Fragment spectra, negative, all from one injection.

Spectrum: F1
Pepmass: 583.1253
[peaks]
• 103.874 — 0.01,
• 151.040 — 0.11 "C8H7O3-",
• 162.033 — 0.01,
• 165.019 — 0.05 "C8H5O4-",
• 175.040 — 0.05 "C10H7O3-",
• 177.056 — 0.07 "C10H9O3-",
• 320.067 — 0.03,
• 322.049 — 0.08 "C18H10O6-•",
• 329.048 — 0.01,
• 337.069 — 0.01,
• 345.039 — 0.01,
• 346.047 — 0.02,
• 361.074 — 0.01,
• 371.057 — 0.02,
• 374.044 — 0.02,
• 388.059 — 0.31 "C22H12O7-•",
• 389.067 — 0.06 "C22H13O7-",
• 400.024 — 0.01,
• 403.084 — 0.03,
• 415.047 — 0.21,
• 416.055 — 0.08 "C23H12O8-•",
• 417.062 — 0.30 "C23H13O8-",
• 431.079 — 0.07,
• 448.043 — 0.05 "C23H12O10-•",
• 491.079 — 0.02,
• 523.100 — 0.01,
• 551.099 — 0.04 "C31H19O10- (loss of CH4O)",
• 583.125 — 1.00 "precursor"
$$$$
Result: Tentative composition C32H23O11-. Estimated probability 0.60. Collision energy 27.5.

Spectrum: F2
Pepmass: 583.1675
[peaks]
• 59.014 — 0.19 "C2H3O2-",
• 71.014 — 0.08 "C3H3O2-",
• 73.029 — 0.01,
• 87.009 — 0.82 "C3H3O3-",
• 89.024 — 0.07 "C3H5O3-",
• 101.024 — 0.08 "C4H5O3-",
• 103.004 — 0.01,
• 113.024 — 0.02,
• 125.024 — 0.02,
• 155.157 — 0.01,
• 188.048 — 0.09 "C11H8O3-•",
• 201.056 — 0.02,
• 243.102 — 0.02,
• 261.113 — 0.01,
• 269.122 — 0.02,
• 271.097 — 0.01,
• 280.792 — 0.01,
• 289.106 — 0.02,
• 409.149 — 0.02,
• 422.769 — 0.01,
• 422.933 — 0.01,
• 423.166 — 0.30 "C21H27O9-",
• 449.182 — 0.05 "C23H29O9-",
• 451.162 — 0.17 "C22H27O10-",
• 468.766 — 0.01,
• 477.176 — 0.01,
• 539.293 — 0.01,
• 583.167 — 1.00 "precursor"
$$$$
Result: Tentative composition C26H31O15-. Estimated probability 0.88. Collision energy 27.5.

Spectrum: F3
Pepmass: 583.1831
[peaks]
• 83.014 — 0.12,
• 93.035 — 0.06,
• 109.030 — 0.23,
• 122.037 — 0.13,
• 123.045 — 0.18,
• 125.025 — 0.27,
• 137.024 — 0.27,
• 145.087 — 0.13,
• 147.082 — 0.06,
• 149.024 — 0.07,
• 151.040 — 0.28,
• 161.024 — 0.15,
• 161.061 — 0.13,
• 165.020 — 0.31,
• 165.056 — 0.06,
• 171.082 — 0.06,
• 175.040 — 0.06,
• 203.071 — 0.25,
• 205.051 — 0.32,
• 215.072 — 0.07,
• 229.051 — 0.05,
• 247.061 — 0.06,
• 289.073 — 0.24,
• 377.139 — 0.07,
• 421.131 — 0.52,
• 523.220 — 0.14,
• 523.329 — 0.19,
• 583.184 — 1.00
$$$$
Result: Candidate ion formulas, none certain: C30H31O12- 0.43. Precursor loses C6H10O5 to 421.131. Fragments with one fitting formula: 149.024 C8H5O3-, 145.087 C7H13O3-, 125.025 C6H5O3-, 123.045 C7H7O2-, 109.030 C6H5O2-, 93.035 C6H5O-, 83.014 C4H3O2-. Collision energy 27.5.

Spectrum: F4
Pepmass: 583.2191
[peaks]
• 59.014 — 0.29 "C2H3O2-",
• 61.988 — 0.15,
• 75.009 — 0.01,
• 121.030 — 1.00 "C7H5O2-",
• 198.229 — 0.01,
• 202.897 — 0.01,
• 208.037 — 0.01,
• 249.759 — 0.01,
• 262.283 — 0.01,
• 341.140 — 0.04 "C20H21O5-",
• 431.171 — 0.02,
• 523.291 — 0.02,
• 583.219 — 0.01 "precursor"
$$$$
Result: Tentative composition C31H35O11-. Estimated probability 0.64. Collision energy 27.5.

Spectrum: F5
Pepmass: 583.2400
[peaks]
• 53.893 — 0.02,
• 59.014 — 0.36 "C2H3O2-",
• 60.993 — 0.05 "CHO3-",
• 85.030 — 0.02,
• 87.009 — 0.09 "C3H3O3-",
• 88.004 — 0.10,
• 88.988 — 0.66 "C2HO4-",
• 89.024 — 1.00 "C3H5O3-",
• 99.045 — 0.12 "C5H7O2-",
• 125.025 — 0.04,
• 151.039 — 0.03,
• 156.806 — 0.02,
• 203.073 — 0.03,
• 245.082 — 0.02,
• 307.919 — 0.02,
• 333.189 — 0.02,
• 394.051 — 0.02,
• 421.164 — 0.12,
• 495.429 — 0.02,
• 495.510 — 0.02,
• 523.291 — 0.09
$$$$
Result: Tentative composition C28H39O13-. Estimated probability 0.83. Collision energy 27.5.

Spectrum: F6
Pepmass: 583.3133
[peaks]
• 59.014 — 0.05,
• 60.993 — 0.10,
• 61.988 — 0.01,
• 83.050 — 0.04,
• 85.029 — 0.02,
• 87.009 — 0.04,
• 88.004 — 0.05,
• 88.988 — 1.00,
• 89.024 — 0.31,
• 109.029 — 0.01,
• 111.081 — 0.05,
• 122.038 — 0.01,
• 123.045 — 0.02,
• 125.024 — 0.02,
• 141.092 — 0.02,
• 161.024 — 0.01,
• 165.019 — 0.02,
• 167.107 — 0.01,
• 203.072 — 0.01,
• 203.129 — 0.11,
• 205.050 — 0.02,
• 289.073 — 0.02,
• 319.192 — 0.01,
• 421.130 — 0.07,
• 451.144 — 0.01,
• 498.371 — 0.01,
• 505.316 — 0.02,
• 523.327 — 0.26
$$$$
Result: Candidate ion formulas, none certain: C30H47O11- 0.73. If C30H47O11-: peaks explained: 203.129 C10H19O4-, 111.081 C7H11O-, 89.024 C3H5O3-, 88.988 C2HO4-, 83.050 C5H7O-, 60.993 CHO3-, 59.014 C2H3O2-. Collision energy 27.5.

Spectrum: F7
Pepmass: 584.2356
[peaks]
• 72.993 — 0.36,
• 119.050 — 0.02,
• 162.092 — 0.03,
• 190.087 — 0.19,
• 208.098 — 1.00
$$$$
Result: Candidate ion formulas, none certain: C27H38NO13- 0.89. If C27H38NO13-: main product ions: 208.098 C11H14NO3-, 190.087 C11H12NO2-, 72.993 C2HO3-. Collision energy 27.5.

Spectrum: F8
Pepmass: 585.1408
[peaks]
• 93.035 — 0.18 "C6H5O-",
• 109.029 — 0.19 "C6H5O2-",
• 121.029 — 0.59 "C7H5O2-",
• 134.037 — 0.12 "C8H6O2-•",
• 137.024 — 0.16 "C7H5O3-",
• 151.040 — 0.15 "C8H7O3-",
• 163.004 — 0.27,
• 164.011 — 0.14,
• 165.214 — 0.14,
• 179.035 — 0.22 "C9H7O4-",
• 255.029 — 0.18,
• 256.038 — 0.19 "C14H8O5-•",
• 267.067 — 0.13 "C16H11O4-",
• 271.061 — 0.20 "C15H11O5-",
• 280.926 — 0.11,
• 283.024 — 0.28,
• 284.033 — 0.84 "C15H8O6-•",
• 285.041 — 0.29 "C15H9O6-",
• 299.056 — 0.98 "C16H11O6-",
• 301.073 — 0.15,
• 329.064 — 0.13,
• 391.081 — 0.23,
• 419.078 — 0.19 "C23H15O8-",
• 451.103 — 0.52 "C24H19O9-",
• 553.116 — 1.00 "C31H21O10- (loss of CH4O)",
• 567.177 — 0.13,
• 585.146 — 0.25 "precursor"
$$$$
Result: C32H25O11-; most likely C32H26O11 as [M-H]-. No structure assigned. Estimated probability 0.70. Collision energy 27.5.

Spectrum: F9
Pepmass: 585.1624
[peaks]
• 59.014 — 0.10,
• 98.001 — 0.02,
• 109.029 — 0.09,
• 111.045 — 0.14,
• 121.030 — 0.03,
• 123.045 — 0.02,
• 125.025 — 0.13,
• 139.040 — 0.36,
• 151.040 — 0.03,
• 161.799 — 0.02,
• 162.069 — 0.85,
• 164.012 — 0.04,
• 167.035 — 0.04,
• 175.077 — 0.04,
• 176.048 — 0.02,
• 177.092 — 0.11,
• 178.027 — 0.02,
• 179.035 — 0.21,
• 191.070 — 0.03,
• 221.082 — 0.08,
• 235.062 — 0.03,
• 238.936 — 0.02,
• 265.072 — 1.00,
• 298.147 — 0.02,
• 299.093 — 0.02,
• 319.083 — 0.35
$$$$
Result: Candidate ion formulas, none certain: C29H29O13- 0.70. The first would be C29H30O13 as [M-H]-. If C29H29O13-: fragments: 319.083 C16H15O7-, 265.072 C13H13O6-, 221.082 C12H13O4-, 179.035 C9H7O4-, 177.092 C11H13O2-, 139.040 C7H7O3-, 125.025 C6H5O3-, 111.045 C6H7O2-, 109.029 C6H5O2-, 59.014 C2H3O2-. Collision energy 27.5.

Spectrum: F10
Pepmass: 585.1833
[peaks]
• 59.014 — 0.05 "C2H3O2-",
• 71.014 — 0.04,
• 89.025 — 0.14 "C3H5O3-",
• 101.024 — 0.04 "C4H5O3-",
• 111.045 — 0.03,
• 117.056 — 0.42 "C5H9O3-",
• 119.035 — 0.05 "C4H7O4-",
• 125.024 — 0.85 "C6H5O3-",
• 128.907 — 0.02,
• 137.025 — 0.22 "C7H5O3-",
• 139.040 — 0.14 "C7H7O3-",
• 165.019 — 0.21 "C8H5O4-",
• 167.035 — 0.21 "C8H7O4-",
• 177.055 — 0.03,
• 179.035 — 0.21 "C9H7O4-",
• 204.043 — 0.03,
• 219.067 — 0.12 "C12H11O4-",
• 221.046 — 0.04,
• 279.109 — 0.94 "C11H19O8-",
• 305.067 — 1.00 "C15H13O7-",
• 573.794 — 0.03
$$$$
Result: Tentative composition C26H33O15-. Estimated probability 0.87. Collision energy 27.5.

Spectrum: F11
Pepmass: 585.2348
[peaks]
• 59.014 — 0.05 "C2H3O2-",
• 109.030 — 0.01,
• 121.030 — 1.00 "C7H5O2-",
• 165.020 — 0.02,
• 343.157 — 0.02,
• 423.182 — 0.04,
• 543.223 — 0.03,
• 585.238 — 0.02 "precursor"
$$$$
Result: C31H37O11-; most likely C31H38O11 as [M-H]-. No structure assigned. Likely class: Prenol lipids. Estimated probability 0.83. Collision energy 27.5.
Ranked candidates for C31H38O11 [M-H]-: Baccatin III, CC(=O)OC1C(=O)C2(C)C(O)CC3OCC3(OC(C)=O)C2C(OC(=O)c2ccccc2)C2(O)CC(O)C(C)=C1C2(C)C (0.15); none of these (0.85)

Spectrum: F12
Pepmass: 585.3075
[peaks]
• 59.014 — 1.00 "C2H3O2-",
• 244.115 — 0.01,
• 323.863 — 0.01,
• 585.302 — 0.02 "precursor"
$$$$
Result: Tentative composition C33H45O9-. Estimated probability 0.52. Collision energy 27.5.

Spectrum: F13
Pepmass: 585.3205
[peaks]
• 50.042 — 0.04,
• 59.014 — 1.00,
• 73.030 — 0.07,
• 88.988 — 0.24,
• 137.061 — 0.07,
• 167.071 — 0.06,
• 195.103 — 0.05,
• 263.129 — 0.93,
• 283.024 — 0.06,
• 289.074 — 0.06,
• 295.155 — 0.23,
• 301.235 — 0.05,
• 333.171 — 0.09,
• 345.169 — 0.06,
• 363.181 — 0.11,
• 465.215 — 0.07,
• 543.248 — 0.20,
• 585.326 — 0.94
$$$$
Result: Fragments with one fitting formula: 73.030 C3H5O2-, 59.014 C2H3O2-. Collision energy 27.5.

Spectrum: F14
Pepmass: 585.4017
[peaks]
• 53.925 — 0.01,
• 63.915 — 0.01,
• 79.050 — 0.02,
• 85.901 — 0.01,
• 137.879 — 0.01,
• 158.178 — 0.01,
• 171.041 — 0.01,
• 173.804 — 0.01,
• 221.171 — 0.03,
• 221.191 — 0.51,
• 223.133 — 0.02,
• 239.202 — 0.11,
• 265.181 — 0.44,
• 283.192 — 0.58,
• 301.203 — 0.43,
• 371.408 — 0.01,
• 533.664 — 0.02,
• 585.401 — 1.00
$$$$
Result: Candidate ion formulas, none certain: C32H57O9- 0.78; C33H53N4O5- 0.12. If C32H57O9-: fragments: 301.203 C16H29O5-, 283.192 C16H27O4-, 265.181 C16H25O3-, 239.202 C15H27O2-, 221.191 C15H25O-. Collision energy 27.5.

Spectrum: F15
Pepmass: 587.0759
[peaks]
• 59.014 — 0.19 "C2H3O2-",
• 66.057 — 0.01,
• 71.014 — 0.03,
• 73.029 — 0.02,
• 85.029 — 0.02,
• 89.024 — 0.02,
• 101.024 — 0.08 "C4H5O3-",
• 113.024 — 0.02,
• 121.030 — 0.31 "C7H5O2-",
• 151.004 — 0.05,
• 181.014 — 0.17 "C8H5O5-",
• 291.195 — 0.02,
• 299.056 — 0.05 "C16H11O6-",
• 362.188 — 0.02,
• 374.044 — 0.08,
• 389.068 — 0.13 "C22H13O7-",
• 401.029 — 0.09,
• 411.051 — 0.01,
• 425.063 — 0.01,
• 431.076 — 0.05 "C24H15O8-",
• 442.035 — 0.01,
• 451.082 — 0.11 "C27H15O7-",
• 475.083 — 0.02,
• 485.216 — 0.02,
• 493.058 — 0.02,
• 519.073 — 0.61,
• 527.288 — 0.17,
• 551.099 — 1.00 "C31H19O10- (loss of HCl)"
$$$$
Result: Tentative composition C31H20ClO10-. Estimated probability 0.66. Collision energy 27.5.

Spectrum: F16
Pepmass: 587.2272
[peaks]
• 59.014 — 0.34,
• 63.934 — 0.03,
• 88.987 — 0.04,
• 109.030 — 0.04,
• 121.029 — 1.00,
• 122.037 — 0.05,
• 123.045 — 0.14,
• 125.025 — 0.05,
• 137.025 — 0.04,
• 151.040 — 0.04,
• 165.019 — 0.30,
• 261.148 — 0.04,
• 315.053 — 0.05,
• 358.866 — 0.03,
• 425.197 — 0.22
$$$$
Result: Fragments with one fitting formula: 165.019 C8H5O4-, 125.025 C6H5O3-, 123.045 C7H7O2-, 59.014 C2H3O2-. Collision energy 27.5.

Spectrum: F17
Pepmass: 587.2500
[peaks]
• 59.014 — 1.00 "C2H3O2-",
• 109.030 — 0.01,
• 121.030 — 0.24 "C7H5O2-",
• 151.041 — 0.01,
• 374.725 — 0.01,
• 425.200 — 0.04,
• 579.005 — 0.01,
• 587.257 — 0.04 "precursor"
$$$$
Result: Tentative composition C31H39O11-. Estimated probability 0.76. Collision energy 27.5.

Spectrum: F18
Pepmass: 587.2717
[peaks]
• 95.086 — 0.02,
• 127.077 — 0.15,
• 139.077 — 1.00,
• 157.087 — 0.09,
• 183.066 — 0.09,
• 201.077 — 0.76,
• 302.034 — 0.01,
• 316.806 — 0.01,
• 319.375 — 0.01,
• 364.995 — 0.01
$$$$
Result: Candidate ion formulas, none certain: C28H43O13- 0.90. If C28H43O13-: fragment formulas: 201.077 C9H13O5-, 183.066 C9H11O4-, 157.087 C8H13O3-, 139.077 C8H11O2-, 127.077 C7H11O2-. Collision energy 27.5.

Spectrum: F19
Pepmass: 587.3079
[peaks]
• 55.019 — 0.01,
• 59.014 — 0.57 "C2H3O2-",
• 71.014 — 0.31 "C3H3O2-",
• 72.993 — 0.01,
• 73.029 — 0.16 "C3H5O2-",
• 83.014 — 0.08 "C4H3O2-",
• 85.030 — 0.10 "C4H5O2-",
• 87.009 — 0.04 "C3H3O3-",
• 89.024 — 0.26 "C3H5O3-",
• 95.014 — 0.01,
• 101.024 — 0.41 "C4H5O3-",
• 103.040 — 0.04 "C4H7O3-",
• 106.105 — 0.01,
• 113.024 — 0.12 "C5H5O3-",
• 115.040 — 0.06 "C5H7O3-",
• 119.035 — 0.09 "C4H7O4-",
• 121.030 — 0.23 "C7H5O2-",
• 125.024 — 0.02,
• 131.035 — 0.06 "C5H7O4-",
• 143.035 — 0.08 "C6H7O4-",
• 145.051 — 0.03,
• 161.046 — 0.05 "C6H9O5-",
• 163.061 — 0.17 "C6H11O5-",
• 205.072 — 0.08 "C8H13O6-",
• 265.093 — 0.04 "C10H17O8-",
• 381.229 — 0.05 "C21H33O6-",
• 527.286 — 1.00 "C27H43O10- (loss of C2H4O2)"
$$$$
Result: C29H47O12-; most likely C27H44O10 as [M+CH3COO]-. No structure assigned. Estimated probability 0.82. Collision energy 27.5.

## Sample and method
Organism listed for the study: Taxus wallichiana var. chinensis
Acquired on: Q Exactive
Study: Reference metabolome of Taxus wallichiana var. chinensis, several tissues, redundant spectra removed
